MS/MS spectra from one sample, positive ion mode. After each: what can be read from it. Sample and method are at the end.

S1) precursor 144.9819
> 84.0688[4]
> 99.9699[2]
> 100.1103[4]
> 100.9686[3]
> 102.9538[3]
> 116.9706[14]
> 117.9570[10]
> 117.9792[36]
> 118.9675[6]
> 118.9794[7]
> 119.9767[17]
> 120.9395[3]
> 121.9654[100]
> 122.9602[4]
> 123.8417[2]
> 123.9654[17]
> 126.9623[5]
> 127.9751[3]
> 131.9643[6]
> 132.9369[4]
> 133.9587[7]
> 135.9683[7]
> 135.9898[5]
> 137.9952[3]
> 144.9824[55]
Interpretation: Likely inorganic or metal-containing ion. (p = 0.80). tR 881 s.

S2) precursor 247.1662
> 107.0607[2]
> 124.0865[100] "C6H10N3+"
> 125.0714[3]
> 148.0929[7]
> 165.1109[5]
> 189.1128[3]
> 198.0901[2]
> 206.1389[11] "C10H16N5+ loss of C2H3N"
> 231.1489[2]
> 247.1664[16] "precursor"
Interpretation: Best ion formula, uncertain: C12H19N6+. (p = 0.74). tR 879 s.

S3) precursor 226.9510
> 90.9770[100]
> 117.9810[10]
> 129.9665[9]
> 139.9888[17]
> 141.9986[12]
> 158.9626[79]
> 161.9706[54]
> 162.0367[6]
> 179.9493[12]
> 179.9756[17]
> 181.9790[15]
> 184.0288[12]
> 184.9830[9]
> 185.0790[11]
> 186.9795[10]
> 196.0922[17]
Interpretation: Likely inorganic or metal-containing ion. (p = 0.65). tR 870 s.

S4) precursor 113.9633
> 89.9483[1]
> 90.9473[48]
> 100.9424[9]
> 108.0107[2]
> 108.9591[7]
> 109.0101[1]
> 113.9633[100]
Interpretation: Likely inorganic or metal-containing ion. (p = 0.80). tR 887 s.

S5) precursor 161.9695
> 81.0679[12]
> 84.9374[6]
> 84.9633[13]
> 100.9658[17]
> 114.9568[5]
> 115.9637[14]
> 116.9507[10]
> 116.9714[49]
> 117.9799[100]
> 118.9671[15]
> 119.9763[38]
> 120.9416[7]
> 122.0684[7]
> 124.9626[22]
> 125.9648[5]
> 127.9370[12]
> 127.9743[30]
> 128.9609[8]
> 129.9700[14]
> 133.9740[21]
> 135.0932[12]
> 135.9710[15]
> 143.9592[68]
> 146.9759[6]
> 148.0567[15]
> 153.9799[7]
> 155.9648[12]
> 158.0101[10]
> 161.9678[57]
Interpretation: Likely inorganic or metal-containing ion. A better scan would help confirm this. (p = 0.78). tR 882 s.

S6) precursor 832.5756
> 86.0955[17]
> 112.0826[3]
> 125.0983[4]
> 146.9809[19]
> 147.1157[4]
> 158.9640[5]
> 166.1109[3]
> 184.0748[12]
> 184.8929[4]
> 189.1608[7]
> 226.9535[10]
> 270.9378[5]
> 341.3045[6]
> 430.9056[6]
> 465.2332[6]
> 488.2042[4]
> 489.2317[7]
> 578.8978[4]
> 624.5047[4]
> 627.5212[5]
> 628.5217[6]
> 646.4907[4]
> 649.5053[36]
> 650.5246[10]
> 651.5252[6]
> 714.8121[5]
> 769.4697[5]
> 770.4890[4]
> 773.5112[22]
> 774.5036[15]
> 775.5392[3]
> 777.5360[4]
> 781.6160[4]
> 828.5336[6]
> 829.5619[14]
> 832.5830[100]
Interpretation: Fragments with one fitting formula: 147.1157 C11H15+, 86.0955 C5H12N+. tR 879 s.

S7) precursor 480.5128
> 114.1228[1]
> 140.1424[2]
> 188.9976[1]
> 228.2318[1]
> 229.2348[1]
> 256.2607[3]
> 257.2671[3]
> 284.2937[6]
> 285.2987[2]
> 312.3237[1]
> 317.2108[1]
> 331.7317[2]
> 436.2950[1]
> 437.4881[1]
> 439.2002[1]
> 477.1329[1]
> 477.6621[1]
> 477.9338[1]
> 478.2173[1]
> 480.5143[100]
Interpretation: Best ion formula, uncertain: C32H66NO+. tR 851 s.

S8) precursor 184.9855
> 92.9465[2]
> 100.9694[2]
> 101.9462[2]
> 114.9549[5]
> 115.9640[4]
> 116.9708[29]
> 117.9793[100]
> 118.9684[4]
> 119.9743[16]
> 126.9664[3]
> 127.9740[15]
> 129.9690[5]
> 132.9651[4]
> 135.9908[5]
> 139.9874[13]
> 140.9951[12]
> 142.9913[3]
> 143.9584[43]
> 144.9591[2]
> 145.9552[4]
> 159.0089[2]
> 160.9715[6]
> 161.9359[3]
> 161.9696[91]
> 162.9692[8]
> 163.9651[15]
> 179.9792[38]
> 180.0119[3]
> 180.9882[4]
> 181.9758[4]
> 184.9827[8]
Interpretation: Likely inorganic or metal-containing ion. (p = 0.80). tR 883 s.

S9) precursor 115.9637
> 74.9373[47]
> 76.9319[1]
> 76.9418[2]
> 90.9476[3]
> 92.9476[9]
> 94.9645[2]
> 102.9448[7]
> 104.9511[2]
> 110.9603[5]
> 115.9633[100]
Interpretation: Likely inorganic or metal-containing ion. (p = 0.80). tR 883 s.

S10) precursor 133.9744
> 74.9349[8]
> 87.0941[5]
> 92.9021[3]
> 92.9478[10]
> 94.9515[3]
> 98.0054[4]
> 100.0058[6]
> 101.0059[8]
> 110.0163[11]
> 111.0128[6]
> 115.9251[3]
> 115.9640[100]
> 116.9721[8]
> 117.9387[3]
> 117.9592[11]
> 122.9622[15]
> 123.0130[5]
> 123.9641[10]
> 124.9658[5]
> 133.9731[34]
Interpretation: Likely inorganic or metal-containing ion. (p = 0.80). tR 882 s.

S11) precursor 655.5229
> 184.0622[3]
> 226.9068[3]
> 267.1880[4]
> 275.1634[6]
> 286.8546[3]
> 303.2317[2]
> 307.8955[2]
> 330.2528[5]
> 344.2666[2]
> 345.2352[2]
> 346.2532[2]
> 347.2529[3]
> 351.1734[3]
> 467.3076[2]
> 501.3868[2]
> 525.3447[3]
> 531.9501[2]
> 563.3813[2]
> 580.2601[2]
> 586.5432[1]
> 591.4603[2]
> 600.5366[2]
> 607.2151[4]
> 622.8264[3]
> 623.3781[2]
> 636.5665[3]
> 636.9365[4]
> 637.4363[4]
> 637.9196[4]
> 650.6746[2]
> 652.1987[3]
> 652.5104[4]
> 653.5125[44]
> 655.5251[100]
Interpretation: Best ion formula, uncertain: C40H72NaO5+. A better scan would help confirm this. tR 871 s.

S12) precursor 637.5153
> 102.1293[1]
> 172.0876[1]
> 180.1177[1]
> 189.1639[1] "C14H21+"
> 255.1561[1] "C12H24NaO4+"
> 273.1720[1]
> 274.1858[1]
> 279.2448[1]
> 319.2965[1] "C20H40NaO+"
> 324.3157[1]
> 330.0043[1]
> 330.2531[15]
> 331.2582[5]
> 332.2714[2] "C22H36O2+•"
> 369.3570[1]
> 372.8763[1]
> 409.2617[2]
> 409.2928[1]
> 525.8738[1]
> 532.3774[1]
> 547.5049[1]
> 548.5443[1]
> 554.5116[1]
> 574.5259[1]
> 592.8604[1]
> 617.5405[1]
> 619.5997[1]
> 634.0768[1]
> 634.3912[1]
> 634.4721[2]
> 635.4929[4]
> 635.5421[2]
> 637.5152[100] "precursor"
Interpretation: Best ion formula, uncertain: C40H70NaO4+. Another ion of the same compound would help confirm this. (p = 0.71). tR 847 s.

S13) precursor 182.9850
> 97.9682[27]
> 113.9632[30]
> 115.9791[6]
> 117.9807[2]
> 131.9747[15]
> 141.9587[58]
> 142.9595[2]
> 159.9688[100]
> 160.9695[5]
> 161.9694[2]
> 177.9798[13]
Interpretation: Likely inorganic or metal-containing ion. (p = 0.80). tR 885 s.

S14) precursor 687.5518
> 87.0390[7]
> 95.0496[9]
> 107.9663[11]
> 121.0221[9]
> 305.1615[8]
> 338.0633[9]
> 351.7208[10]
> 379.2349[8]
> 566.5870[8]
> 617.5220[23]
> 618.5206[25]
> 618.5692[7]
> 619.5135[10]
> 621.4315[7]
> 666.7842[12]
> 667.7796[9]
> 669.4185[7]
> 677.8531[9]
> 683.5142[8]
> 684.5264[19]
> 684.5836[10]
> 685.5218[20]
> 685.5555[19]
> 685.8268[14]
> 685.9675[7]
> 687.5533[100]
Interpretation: Likely inorganic or metal-containing ion. (p = 0.65). tR 862 s.

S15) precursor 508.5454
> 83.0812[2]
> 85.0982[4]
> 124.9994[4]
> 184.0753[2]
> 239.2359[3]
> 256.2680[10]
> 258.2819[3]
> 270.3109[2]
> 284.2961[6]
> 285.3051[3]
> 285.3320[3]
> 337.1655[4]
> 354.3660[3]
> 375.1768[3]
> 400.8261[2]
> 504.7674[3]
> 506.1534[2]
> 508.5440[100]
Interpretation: Best ion formula, uncertain: C34H70NO+. A better scan would help confirm this. tR 870 s.

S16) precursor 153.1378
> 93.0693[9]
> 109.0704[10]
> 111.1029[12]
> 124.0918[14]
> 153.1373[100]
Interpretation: Best ion formula, uncertain: C9H17N2+. A better scan would help confirm this. tR 871 s.

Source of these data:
Organism: Mus musculus
MS platform: maXis
Extract: ethanol-water (9:1)
Treatment: high-fat diet
Strain: C57Bl/6
Time: 11 months
Method: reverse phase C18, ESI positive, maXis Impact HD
Material: feces
Health: HCC
Antibiotics: none
Data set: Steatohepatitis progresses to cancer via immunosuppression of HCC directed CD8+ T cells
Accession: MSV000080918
